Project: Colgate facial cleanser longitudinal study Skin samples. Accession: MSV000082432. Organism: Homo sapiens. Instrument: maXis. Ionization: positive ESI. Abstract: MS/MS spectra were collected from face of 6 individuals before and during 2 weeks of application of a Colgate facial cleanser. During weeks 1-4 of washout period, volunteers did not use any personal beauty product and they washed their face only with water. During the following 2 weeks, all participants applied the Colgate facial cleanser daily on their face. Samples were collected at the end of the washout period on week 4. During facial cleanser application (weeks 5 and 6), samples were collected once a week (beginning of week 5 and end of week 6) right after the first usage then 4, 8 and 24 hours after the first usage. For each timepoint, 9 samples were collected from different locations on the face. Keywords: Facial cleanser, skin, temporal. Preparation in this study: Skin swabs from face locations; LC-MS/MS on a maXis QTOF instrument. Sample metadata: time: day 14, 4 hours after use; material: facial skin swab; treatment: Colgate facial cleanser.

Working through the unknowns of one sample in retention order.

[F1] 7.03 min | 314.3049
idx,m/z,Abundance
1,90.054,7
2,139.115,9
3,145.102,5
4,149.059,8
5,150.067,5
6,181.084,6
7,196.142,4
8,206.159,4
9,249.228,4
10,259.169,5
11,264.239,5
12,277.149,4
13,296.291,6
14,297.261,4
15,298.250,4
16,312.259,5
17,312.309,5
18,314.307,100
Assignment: Tentative composition C19H40NO2+.

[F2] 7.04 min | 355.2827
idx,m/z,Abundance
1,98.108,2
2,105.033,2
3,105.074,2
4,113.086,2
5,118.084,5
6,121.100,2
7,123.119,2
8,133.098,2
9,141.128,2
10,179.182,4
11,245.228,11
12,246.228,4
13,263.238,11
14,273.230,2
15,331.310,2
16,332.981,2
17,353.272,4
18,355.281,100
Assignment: C21H39O4+; most likely C21H38O4 as [M+H]+. No structure assigned.

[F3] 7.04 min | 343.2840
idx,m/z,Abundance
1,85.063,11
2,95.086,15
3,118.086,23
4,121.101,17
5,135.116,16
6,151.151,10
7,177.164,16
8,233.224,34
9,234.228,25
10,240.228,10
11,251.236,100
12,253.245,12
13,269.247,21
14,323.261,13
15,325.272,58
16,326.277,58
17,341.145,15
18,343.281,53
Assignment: A weak lead: MG 17:1, C20H38O4, [M+H]+. A better scan would help confirm this. Confidence 0.69.
Annotated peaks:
95.086: C7H11+
121.101: C9H13+
135.116: C10H15+
177.164: C13H21+ (C7H18O4 lost)
251.236: C17H31O+ (C3H8O3 lost)
269.247: C17H33O2+ (C3H6O2 lost)
325.272: C20H37O3+ (H2O lost)
343.281: C20H39O4+ precursor

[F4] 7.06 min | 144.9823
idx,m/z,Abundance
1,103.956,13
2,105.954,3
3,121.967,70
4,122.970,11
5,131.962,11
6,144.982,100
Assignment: Tentative composition C5H2N2NaS+. A better scan would help confirm this. Some main peaks are unassigned, so the spectrum may be mixed.

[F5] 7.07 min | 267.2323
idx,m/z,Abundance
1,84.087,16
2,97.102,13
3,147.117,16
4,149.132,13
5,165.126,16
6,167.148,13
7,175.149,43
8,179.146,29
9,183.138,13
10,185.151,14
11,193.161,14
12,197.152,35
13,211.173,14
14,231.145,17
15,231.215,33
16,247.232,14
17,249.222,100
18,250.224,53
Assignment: C17H31O2+; most likely C17H30O2 as [M+H]+. No structure assigned. Some main peaks are unassigned, so the spectrum may be mixed.

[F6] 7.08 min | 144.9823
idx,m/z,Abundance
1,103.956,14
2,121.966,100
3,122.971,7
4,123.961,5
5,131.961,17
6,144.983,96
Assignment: Tentative composition C5H2N2NaS+. A better scan would help confirm this. Some main peaks are unassigned, so the spectrum may be mixed.

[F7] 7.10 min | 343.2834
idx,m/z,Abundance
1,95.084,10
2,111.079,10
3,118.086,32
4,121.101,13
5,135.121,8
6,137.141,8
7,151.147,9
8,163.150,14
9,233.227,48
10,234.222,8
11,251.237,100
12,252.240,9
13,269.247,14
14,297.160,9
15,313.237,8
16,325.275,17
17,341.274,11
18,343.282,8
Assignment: Likely the lipid MG 17:1 (C20H38O4, [M+H]+). Confidence 0.74.
Annotated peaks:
95.084: C7H11+
121.101: C9H13+
151.147: C11H19+ (C9H20O4 lost)
233.227: C17H29+ (C3H10O4 lost)
251.237: C17H31O+ (C3H8O3 lost)
269.247: C17H33O2+ (C3H6O2 lost)
313.237: C18H33O4+ (C2H6 lost)
325.275: C20H37O3+ (H2O lost)
343.282: C20H39O4+ precursor

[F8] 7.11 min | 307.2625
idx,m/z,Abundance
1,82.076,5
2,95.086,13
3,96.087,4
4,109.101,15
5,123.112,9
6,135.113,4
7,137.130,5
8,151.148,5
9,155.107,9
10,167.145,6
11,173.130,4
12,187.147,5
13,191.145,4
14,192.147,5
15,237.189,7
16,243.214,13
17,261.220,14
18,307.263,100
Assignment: The ion is C20H35O2+.

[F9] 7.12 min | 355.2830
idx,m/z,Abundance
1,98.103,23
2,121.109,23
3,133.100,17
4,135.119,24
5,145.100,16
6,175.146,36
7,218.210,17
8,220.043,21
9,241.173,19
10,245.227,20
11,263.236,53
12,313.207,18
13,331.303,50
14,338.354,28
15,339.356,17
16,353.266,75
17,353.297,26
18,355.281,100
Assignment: Tentative composition C21H39O4+. Some main peaks are unassigned, so the spectrum may be mixed.

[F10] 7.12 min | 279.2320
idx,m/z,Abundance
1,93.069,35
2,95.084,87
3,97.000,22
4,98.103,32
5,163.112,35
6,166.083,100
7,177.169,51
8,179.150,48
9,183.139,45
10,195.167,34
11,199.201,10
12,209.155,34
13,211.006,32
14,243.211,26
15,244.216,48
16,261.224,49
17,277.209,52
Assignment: C18H31O2+; most likely C18H30O2 as [M+H]+. No structure assigned.

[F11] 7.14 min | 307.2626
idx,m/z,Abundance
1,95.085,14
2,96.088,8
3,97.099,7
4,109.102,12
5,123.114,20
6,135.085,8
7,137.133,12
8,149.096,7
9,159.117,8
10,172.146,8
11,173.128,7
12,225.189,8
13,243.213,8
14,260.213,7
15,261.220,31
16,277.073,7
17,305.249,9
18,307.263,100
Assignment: The ion is C20H35O2+.

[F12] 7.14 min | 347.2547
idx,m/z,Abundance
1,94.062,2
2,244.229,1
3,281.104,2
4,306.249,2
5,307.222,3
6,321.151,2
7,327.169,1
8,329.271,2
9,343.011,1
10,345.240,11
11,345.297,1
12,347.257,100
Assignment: The ion is C20H36NaO3+. Another ion of the same compound would help confirm this.

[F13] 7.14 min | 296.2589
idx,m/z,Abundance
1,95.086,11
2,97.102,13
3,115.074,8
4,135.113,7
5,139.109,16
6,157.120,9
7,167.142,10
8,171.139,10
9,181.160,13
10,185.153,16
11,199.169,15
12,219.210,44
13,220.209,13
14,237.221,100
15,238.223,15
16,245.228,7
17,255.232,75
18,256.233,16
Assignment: Tentative composition C18H34NO2+. Another ion of the same compound would help confirm this. Confidence 0.85.
Annotated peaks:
95.086: C7H11+
97.102: C7H13+ (C11H21NO2 lost)
167.142: C11H19O+ (C7H15NO lost)
171.139: C10H19O2+ (C8H15N lost)
185.153: C11H21O2+ (C7H13N lost)
199.169: C12H23O2+ (C6H11N lost)
219.210: C16H27+ (C2H7NO2 lost)
237.221: C16H29O+ (C2H5NO lost)
255.232: C16H31O2+ (C2H3N lost)

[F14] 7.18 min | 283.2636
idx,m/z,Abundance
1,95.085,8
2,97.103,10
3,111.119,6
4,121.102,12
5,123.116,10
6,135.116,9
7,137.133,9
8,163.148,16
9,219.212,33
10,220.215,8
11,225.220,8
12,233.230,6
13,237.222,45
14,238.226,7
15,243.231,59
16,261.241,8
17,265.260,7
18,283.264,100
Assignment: The ion is C18H35O2+. Class: Fatty Acyls. Confidence 1.00.
Annotated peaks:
95.085: C7H11+ (C11H24O2 lost)
121.102: C9H13+ (C9H22O2 lost)
123.116: C9H15+ (C9H20O2 lost)
135.116: C10H15+ (C8H20O2 lost)
137.133: C10H17+ (C8H18O2 lost)
225.220: C15H29O+ (C3H6O lost)
237.222: C16H29O+ (C2H6O lost)
243.231: C15H31O2+ (C3H4 lost)
283.264: C18H35O2+ precursor

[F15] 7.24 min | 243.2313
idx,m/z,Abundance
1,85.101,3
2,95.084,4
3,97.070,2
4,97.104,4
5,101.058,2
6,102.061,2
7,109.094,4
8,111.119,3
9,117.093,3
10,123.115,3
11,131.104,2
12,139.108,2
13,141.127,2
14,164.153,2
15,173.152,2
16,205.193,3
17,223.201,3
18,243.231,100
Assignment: The ion is C15H31O2+.

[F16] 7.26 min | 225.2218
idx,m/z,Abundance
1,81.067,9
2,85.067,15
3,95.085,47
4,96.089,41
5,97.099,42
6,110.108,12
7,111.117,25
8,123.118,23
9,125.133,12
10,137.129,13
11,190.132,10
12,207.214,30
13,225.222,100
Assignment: The ion is C15H29O+. A better scan would help confirm this.

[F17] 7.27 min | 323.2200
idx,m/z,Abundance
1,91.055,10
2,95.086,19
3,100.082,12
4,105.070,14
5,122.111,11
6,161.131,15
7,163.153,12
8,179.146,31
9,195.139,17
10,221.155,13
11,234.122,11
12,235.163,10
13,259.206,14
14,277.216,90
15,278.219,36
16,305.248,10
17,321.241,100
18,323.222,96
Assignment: Tentative composition C19H31O4+.

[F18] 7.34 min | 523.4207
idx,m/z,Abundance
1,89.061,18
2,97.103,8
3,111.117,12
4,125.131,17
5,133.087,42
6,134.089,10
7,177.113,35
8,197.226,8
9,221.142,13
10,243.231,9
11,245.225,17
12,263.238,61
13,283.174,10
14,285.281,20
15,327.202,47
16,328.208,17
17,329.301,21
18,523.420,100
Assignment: C28H59O8+; most likely C28H58O8 as [M+H]+. No structure assigned. A better scan would help confirm this. Confidence 0.76.
Annotated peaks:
111.117: C8H15+
125.131: C9H17+
197.226: C14H29+
243.231: C15H31O2+
245.225: C18H29+
263.238: C18H31O+
283.174: C12H27O7+
285.281: C18H37O2+
327.202: C14H31O8+ (C14H28 lost)
523.420: C28H59O8+ precursor
Possible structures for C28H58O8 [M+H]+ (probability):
CCCCCCCCCCCCCCOCCOCCOCCOCCOCCOCCOCCO 0.27
CCCCCCCCOCCOCCOCCOCCOCCOCCOCCOCCCCCC 0.04
CC(C)(C)OCCCCCCCCCCCCOCCOCCOCCOCCOCCOCCO 0.03
not listed 0.66

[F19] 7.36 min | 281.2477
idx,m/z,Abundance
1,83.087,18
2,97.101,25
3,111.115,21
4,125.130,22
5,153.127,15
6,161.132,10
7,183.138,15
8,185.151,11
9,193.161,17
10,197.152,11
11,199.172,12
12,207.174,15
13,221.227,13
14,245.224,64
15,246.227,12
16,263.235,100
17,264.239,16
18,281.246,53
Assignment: C18H33O2+; most likely C18H32O2 as [M+H]+. No structure assigned. Class: Fatty Acyls. Confidence 0.80.
Annotated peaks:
83.087: C6H11+ (C12H22O2 lost)
97.101: C7H13+ (C11H20O2 lost)
153.127: C10H17O+ (C8H16O lost)
183.138: C11H19O2+ (C7H14 lost)
197.152: C12H21O2+ (C6H12 lost)
207.174: C14H23O+ (C4H10O lost)
221.227: C16H29+ (C2H4O2 lost)
245.224: C18H29+ (2 H2O lost)
263.235: C18H31O+ (H2O lost)
281.246: C18H33O2+ precursor

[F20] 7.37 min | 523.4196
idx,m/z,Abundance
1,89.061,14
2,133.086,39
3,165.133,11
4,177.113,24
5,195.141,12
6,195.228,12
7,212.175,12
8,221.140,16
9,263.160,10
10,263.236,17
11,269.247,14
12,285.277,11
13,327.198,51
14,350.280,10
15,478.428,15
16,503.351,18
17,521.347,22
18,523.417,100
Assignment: C28H59O8+; most likely C28H58O8 as [M+H]+. No structure assigned.

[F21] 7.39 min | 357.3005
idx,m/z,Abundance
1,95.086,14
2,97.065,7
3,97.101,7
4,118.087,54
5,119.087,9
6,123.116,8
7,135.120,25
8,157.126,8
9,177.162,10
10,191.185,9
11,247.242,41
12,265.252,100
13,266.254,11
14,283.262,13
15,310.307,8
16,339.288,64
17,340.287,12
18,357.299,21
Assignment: C21H41O4+; most likely C21H40O4 as [M+H]+. No structure assigned. Class: Glycerolipids. Confidence 0.95.
Annotated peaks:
95.086: C7H11+
97.065: C6H9O+
97.101: C7H13+
123.116: C9H15+
177.162: C13H21+ (C8H20O4 lost)
247.242: C18H31+ (C3H10O4 lost)
265.252: C18H33O+ (C3H8O3 lost)
283.262: C18H35O2+ (C3H6O2 lost)
339.288: C21H39O3+ (H2O lost)
357.299: C21H41O4+ precursor

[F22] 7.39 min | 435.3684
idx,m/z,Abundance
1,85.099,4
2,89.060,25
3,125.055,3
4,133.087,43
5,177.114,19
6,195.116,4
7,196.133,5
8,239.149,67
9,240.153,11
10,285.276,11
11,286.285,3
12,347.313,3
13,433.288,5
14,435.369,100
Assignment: C24H51O6+; most likely C24H50O6 as [M+H]+. No structure assigned. A better scan would help confirm this. Confidence 0.87.
Annotated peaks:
239.149: C10H23O6+ (C14H28 lost)
285.276: C18H37O2+ (C6H14O4 lost)
347.313: C20H43O4+ (C4H8O2 lost)
435.369: C24H51O6+ precursor
Possible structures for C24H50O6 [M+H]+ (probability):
CCCCCCCCCCCCCCOCCOCCOCCOCCOCCO 0.31
CCCCCCCCOCCOCCOCCOCCOCCOCCCCCC 0.13
CCCCCCCOCCOCCOCCOCCOCCOCCCCCCC 0.04
not listed 0.52

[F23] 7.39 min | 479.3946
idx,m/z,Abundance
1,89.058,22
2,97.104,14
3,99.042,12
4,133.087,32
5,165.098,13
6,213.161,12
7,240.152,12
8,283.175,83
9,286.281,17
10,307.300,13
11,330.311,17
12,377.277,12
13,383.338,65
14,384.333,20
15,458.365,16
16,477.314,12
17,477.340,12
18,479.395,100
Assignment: Tentative composition C26H55O7+.

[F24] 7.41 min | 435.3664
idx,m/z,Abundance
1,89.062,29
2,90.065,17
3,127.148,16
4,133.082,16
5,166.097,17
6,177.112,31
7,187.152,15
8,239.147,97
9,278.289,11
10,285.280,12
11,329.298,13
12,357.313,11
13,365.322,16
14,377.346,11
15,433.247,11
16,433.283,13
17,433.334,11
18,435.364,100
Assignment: C24H51O6+; most likely C24H50O6 as [M+H]+. No structure assigned.

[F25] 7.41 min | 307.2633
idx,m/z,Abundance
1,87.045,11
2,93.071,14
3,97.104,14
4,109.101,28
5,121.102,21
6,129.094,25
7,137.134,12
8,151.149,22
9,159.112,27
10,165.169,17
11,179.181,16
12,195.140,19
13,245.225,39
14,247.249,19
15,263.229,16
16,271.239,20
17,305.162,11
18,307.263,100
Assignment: The ion is C20H35O2+.
